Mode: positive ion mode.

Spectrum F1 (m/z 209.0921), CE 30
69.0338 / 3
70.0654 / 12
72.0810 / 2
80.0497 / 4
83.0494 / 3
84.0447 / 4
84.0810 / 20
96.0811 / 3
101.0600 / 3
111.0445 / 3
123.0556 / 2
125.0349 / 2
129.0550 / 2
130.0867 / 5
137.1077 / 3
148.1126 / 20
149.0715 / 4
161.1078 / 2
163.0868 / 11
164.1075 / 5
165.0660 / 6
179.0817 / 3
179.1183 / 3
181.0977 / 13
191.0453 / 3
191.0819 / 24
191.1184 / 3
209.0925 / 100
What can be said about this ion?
Tentative composition C10H13N2O3+. Confidence 0.73.
Peak formulas, by exact mass: 209.0925 C10H13N2O3+ (precursor); 191.0819 C10H11N2O2+; 181.0977 C9H13N2O2+; 179.0817 C9H11N2O2+; 165.0660 C8H9N2O2+; 163.0868 C9H11N2O+; 149.0715 C8H9N2O+; 137.1077 C8H13N2+; 129.0550 C6H9O3+; 125.0349 C5H5N2O2+; 123.0556 C6H7N2O+; 111.0445 C6H7O2+; 101.0600 C5H9O2+; 96.0811 C6H10N+; 84.0810 C5H10N+; 84.0447 C4H6NO+; 83.0494 C5H7O+; 80.0497 C5H6N+; 72.0810 C4H10N+; 70.0654 C4H8N+; 69.0338 C4H5O+

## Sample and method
Acquired on: Thermo Orbitrap Exploris 480
Extract: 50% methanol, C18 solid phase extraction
Material: feces
Clinical group: healthy control
Sample: chromatography: Reversed phase; CORTECS UPLC T3 (50 x 2.1mm, 1.6um); sample source: Fecal sample; condition: Control
Study: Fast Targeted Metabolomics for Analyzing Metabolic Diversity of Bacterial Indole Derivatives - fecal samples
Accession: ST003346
